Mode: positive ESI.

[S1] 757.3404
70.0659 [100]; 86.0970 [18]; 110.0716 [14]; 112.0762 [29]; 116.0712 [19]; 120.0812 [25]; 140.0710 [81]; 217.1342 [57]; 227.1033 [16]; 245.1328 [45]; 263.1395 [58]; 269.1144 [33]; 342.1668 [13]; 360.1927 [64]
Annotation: Small ions: 140.0710 C7H10NO2+, 120.0812 C8H10N+, 116.0712 C5H10NO2+, 112.0762 C6H10NO+, 70.0659 C4H8N+. Possible markers: 120.0812 (phenylalanine immonium), 70.0659 (proline immonium). Elutes at 8.8 min.

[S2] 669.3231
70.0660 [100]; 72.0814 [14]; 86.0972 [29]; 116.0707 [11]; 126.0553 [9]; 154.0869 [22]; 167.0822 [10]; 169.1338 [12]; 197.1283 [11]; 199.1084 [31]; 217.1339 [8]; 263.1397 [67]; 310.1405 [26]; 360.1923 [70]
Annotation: Small ions: 169.1338 C9H17N2O+, 154.0869 C8H12NO2+, 86.0972 C5H12N+, 72.0814 C4H10N+, 70.0660 C4H8N+. Possible markers: 86.0972 (leucine or isoleucine immonium), 70.0660 (proline immonium). Elutes at 8.8 min.

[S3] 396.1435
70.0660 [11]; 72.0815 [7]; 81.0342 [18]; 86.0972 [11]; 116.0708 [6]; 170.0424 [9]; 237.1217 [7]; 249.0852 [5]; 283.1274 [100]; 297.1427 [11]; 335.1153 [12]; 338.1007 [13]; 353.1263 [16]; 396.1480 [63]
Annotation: Candidate ion formulas, none certain: C14H26N3O8S+ (79% of fragment height). Small ions: 116.0708 C5H10NO2+, 86.0972 C5H12N+, 81.0342 C5H5O+, 72.0815 C4H10N+. Elutes at 8.8 min.

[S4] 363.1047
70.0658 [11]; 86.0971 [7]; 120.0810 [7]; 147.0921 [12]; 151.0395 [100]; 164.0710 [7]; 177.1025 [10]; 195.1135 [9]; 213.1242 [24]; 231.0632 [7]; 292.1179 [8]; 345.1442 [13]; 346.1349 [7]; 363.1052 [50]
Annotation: Candidate ion formulas, none certain: C14H15N6O6+ (67% of fragment height). Small ions: 147.0921 C9H11N2+, 120.0810 C8H10N+, 86.0971 C5H12N+, 70.0658 C4H8N+. Elutes at 8.8 min.

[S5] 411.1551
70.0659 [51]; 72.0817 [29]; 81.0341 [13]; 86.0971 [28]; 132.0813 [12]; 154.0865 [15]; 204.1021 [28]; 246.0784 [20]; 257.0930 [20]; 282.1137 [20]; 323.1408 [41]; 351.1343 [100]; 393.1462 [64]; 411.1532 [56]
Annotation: Reads as metal adduct ion. (p = 0.51). Elutes at 8.8 min.

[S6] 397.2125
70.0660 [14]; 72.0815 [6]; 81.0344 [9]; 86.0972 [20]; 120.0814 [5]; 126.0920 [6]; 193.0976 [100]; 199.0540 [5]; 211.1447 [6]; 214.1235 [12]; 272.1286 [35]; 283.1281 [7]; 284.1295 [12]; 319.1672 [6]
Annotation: Candidate ion formulas, none certain: C23H29N2O4+ (77% of fragment height). Small ions: 126.0920 C7H12NO+, 86.0972 C5H12N+, 81.0344 C5H5O+, 72.0815 C4H10N+. Possible markers: 86.0972 (leucine or isoleucine immonium). Elutes at 8.8 min.

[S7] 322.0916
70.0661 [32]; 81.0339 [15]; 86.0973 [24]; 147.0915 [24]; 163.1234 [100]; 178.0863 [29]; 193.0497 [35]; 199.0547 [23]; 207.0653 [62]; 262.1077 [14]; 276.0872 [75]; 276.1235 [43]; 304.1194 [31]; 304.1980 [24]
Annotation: Tentative composition C15H16NO7+. Another ion of the same compound would help confirm this. Elutes at 8.8 min.

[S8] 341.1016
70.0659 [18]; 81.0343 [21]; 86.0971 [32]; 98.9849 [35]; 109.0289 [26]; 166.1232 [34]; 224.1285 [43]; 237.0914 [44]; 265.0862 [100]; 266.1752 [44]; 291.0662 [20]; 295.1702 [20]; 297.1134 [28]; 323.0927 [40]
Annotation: Mass differences fit H2O to 323.0927, CO2 to 297.1134. Small ions: 166.1232 C10H16NO+, 109.0289 C6H5O2+, 86.0971 C5H12N+, 81.0343 C5H5O+, 70.0659 C4H8N+. Possible markers: 86.0971 (leucine or isoleucine immonium), 70.0659 (proline immonium). Elutes at 8.8 min.

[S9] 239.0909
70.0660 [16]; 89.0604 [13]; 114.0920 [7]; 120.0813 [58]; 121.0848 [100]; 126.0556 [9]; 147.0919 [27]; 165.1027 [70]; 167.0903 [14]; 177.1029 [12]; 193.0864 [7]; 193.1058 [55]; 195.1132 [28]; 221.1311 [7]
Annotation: Candidate ion formulas, none certain: C6H16N4O4P+ (56% of fragment height). Small ions: 165.1027 C9H13N2O+, 147.0919 C9H11N2+, 120.0813 C8H10N+, 89.0604 C4H9O2+. Possible markers: 120.0813 (phenylalanine immonium). Elutes at 8.8 min.

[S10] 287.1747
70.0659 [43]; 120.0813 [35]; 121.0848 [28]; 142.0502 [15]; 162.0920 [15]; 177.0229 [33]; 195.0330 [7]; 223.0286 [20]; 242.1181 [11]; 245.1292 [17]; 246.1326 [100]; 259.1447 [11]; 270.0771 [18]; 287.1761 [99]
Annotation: Mass differences fit C2H4 to 259.1447, C3H6 to 245.1292, C2H7N to 242.1181. Small ions: 120.0813 C8H10N+, 70.0659 C4H8N+. Possible markers: 120.0813 (phenylalanine immonium), 70.0659 (proline immonium). Elutes at 8.8 min.

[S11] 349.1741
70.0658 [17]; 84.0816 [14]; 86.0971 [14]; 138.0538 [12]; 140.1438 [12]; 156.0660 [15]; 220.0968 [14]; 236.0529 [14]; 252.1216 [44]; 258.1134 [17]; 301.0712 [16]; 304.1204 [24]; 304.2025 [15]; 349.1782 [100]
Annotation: Small ions: 156.0660 C7H10NO3+, 140.1438 C9H18N+, 86.0971 C5H12N+, 84.0816 C5H10N+, 70.0658 C4H8N+. Possible markers: 86.0971 (leucine or isoleucine immonium), 84.0816 (lysine or pipecolate immonium), 70.0658 (proline immonium). Elutes at 8.8 min.

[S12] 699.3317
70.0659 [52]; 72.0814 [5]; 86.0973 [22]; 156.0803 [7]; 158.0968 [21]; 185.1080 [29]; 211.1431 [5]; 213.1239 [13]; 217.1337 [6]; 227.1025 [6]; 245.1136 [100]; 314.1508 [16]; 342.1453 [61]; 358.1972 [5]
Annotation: Small ions: 158.0968 C11H12N+, 86.0973 C5H12N+, 70.0659 C4H8N+. Possible markers: 86.0973 (leucine or isoleucine immonium), 70.0659 (proline immonium). Elutes at 8.8 min.

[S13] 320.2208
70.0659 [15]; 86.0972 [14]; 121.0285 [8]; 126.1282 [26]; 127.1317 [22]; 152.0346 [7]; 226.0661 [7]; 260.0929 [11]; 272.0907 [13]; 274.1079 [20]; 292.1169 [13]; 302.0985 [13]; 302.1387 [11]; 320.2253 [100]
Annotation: Small ions: 126.1282 C8H16N+, 121.0285 C7H5O2+, 86.0972 C5H12N+, 70.0659 C4H8N+. Possible markers: 86.0972 (leucine or isoleucine immonium), 70.0659 (proline immonium). Elutes at 8.8 min.

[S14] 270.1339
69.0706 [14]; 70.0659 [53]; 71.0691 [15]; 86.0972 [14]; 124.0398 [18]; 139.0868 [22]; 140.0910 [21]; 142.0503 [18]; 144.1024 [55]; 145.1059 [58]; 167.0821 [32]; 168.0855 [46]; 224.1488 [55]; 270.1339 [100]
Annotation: Small ions: 144.1024 C7H14NO2+, 142.0503 C6H8NO3+, 139.0868 C7H11N2O+, 124.0398 C6H6NO2+, 70.0659 C4H8N+. Possible markers: 70.0659 (proline immonium). Elutes at 8.8 min.

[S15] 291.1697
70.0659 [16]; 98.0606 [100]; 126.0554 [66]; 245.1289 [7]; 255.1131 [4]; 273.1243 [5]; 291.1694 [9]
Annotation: Fragments: 245.1289 C14H17N2O2+, 126.0554 C6H8NO2+, 98.0606 C5H8NO+, 70.0659 C4H8N+. C16H23N2O3+; most likely C16H22N2O3 as [M+H]+. No structure assigned. Class: Carboxylic acids and derivatives. (p = 0.86). Elutes at 8.9 min.

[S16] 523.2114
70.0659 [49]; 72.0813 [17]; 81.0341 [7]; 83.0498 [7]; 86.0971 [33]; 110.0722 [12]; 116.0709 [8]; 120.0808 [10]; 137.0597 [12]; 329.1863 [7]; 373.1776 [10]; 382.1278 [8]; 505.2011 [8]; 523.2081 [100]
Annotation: Small ions: 120.0808 C8H10N+, 110.0722 C5H8N3+, 86.0971 C5H12N+, 72.0813 C4H10N+, 70.0659 C4H8N+. Possible markers: 120.0808 (phenylalanine immonium), 110.0722 (histidine immonium), 86.0971 (leucine or isoleucine immonium). Elutes at 8.9 min.

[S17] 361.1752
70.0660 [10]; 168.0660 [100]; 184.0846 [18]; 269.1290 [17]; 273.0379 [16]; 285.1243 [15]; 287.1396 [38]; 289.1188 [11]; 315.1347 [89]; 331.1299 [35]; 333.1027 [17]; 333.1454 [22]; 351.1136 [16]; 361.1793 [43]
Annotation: Tentative composition C19H25N2O5+. This scan alone may not settle the call. (p = 0.82). Elutes at 8.9 min.

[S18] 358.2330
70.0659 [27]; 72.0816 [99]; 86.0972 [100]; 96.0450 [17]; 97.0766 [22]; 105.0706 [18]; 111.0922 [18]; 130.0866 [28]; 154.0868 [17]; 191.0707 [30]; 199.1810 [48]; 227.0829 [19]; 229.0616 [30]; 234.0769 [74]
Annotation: Tentative composition C17H32N3O5+. This spectrum alone may not be enough to confirm it. (p = 0.62). Elutes at 8.9 min.

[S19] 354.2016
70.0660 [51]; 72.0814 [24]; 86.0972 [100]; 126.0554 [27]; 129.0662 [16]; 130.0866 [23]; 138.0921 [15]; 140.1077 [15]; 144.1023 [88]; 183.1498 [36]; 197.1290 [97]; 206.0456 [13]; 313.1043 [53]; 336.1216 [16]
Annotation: Candidate ion formulas, none certain: C17H28N3O5+ (66% of fragment height). Small ions: 144.1023 C7H14NO2+, 130.0866 C6H12NO2+, 126.0554 C6H8NO2+, 86.0972 C5H12N+, 72.0814 C4H10N+. Possible markers: 86.0972 (leucine or isoleucine immonium). Elutes at 8.9 min.

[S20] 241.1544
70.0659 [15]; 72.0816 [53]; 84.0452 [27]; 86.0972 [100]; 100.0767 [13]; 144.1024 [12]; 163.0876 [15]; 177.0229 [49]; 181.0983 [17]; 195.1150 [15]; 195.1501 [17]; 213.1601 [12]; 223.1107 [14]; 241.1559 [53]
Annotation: C12H21N2O3+; most likely C12H20N2O3 as [M+H]+. No structure assigned. Class: Carboxylic acids and derivatives. (p = 0.83). Elutes at 8.9 min.

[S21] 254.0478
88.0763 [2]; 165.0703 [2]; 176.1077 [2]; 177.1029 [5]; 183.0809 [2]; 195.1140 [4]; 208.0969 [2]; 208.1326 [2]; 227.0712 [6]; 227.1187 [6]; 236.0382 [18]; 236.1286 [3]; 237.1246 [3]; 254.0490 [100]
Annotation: Mass differences fit H2O to 236.0382. Elutes at 8.9 min.

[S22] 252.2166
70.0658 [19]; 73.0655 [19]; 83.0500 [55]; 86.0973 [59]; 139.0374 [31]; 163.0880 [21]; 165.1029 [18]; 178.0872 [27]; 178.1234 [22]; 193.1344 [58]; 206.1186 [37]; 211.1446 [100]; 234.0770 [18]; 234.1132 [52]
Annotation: Unknown. Elutes at 8.9 min.

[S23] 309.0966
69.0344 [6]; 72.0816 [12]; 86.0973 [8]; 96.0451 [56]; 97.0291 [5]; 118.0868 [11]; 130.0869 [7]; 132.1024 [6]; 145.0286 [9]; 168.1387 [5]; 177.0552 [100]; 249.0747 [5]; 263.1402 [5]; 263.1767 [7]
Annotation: Composition C15H17O7+; not identified further. This scan alone may not settle the call. (p = 0.94). Elutes at 8.9 min.

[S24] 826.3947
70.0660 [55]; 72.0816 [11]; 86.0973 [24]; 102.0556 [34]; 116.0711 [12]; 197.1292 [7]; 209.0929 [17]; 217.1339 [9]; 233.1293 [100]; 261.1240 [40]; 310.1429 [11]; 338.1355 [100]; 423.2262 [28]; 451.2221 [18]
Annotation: Small ions: 116.0711 C5H10NO2+, 102.0556 C4H8NO2+, 86.0973 C5H12N+. Possible markers: 86.0973 (leucine or isoleucine immonium). Elutes at 8.9 min.

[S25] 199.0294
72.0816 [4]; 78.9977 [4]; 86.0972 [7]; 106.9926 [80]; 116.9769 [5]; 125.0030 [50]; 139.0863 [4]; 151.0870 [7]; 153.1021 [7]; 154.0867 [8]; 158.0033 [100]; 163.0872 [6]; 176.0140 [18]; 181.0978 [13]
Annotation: Unassigned. Elutes at 8.9 min.

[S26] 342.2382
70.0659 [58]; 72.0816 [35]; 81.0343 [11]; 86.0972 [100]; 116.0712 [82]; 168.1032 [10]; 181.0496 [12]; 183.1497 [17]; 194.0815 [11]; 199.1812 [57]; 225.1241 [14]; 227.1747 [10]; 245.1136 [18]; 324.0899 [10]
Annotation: Tentatively Leu-Ile-Pro, CCC(C)C(NC(=O)C(N)CC(C)C)C(=O)N1CCCC1C(=O)O or a related isomer (C17H31N3O4, [M+H]+). (p = 0.50). Elutes at 8.9 min.
Candidates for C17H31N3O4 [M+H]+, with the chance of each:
- Ile-Ile-Pro, CCC(C)C(N)C(=O)NC(C(=O)N1CCCC1C(=O)O)C(C)CC 0.08
- Ile-Leu-Pro, CCC(C)C(N)C(=O)NC(CC(C)C)C(=O)N1CCCC1C(=O)O 0.04
- Leu-Ile-Pro, CCC(C)C(NC(=O)C(N)CC(C)C)C(=O)N1CCCC1C(=O)O 0.04
- not listed 0.84

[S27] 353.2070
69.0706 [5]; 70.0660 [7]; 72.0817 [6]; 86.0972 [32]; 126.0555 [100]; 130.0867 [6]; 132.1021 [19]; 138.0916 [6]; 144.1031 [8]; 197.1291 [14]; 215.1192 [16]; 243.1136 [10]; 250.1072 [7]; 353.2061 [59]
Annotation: Candidate ion formulas, none certain: C18H29N2O5+ (62% of fragment height). Small ions: 138.0916 C8H12NO+, 132.1021 C6H14NO2+, 130.0867 C6H12NO2+, 126.0555 C6H8NO2+, 86.0972 C5H12N+. Possible markers: 86.0972 (leucine or isoleucine immonium). Elutes at 8.9 min.

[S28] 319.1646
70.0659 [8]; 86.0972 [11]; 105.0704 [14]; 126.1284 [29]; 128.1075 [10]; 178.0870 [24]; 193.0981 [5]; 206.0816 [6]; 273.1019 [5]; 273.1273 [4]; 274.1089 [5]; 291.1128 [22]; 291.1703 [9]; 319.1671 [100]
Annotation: Mass differences fit CO to 291.1703, C2H7N to 274.1089. Small ions: 128.1075 C7H14NO+, 126.1284 C8H16N+, 105.0704 C8H9+, 86.0972 C5H12N+, 70.0659 C4H8N+. Possible markers: 86.0972 (leucine or isoleucine immonium), 70.0659 (proline immonium). Elutes at 8.9 min.

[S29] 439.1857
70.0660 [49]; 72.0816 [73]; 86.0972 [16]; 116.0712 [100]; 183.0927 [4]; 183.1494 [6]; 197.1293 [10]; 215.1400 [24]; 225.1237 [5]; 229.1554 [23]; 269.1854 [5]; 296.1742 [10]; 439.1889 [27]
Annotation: Main product ions: 215.1400 C10H19N2O3+, 116.0712 C5H10NO2+, 72.0816 C4H10N+, 70.0660 C4H8N+. Tentative composition C24H27N2O6+. (p = 0.53). Elutes at 8.9 min.

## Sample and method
Source given for the study: cereal vinegar sediment (food)
Acquired on: Q Exactive HF-X
Run details: material: cereal vinegar sediment; method: positive mode, HSS T3, Q Exactive HF-X; extract: 80% methanol
Dataset: LC-MS raw data for cereal vinegar sediments
Accession: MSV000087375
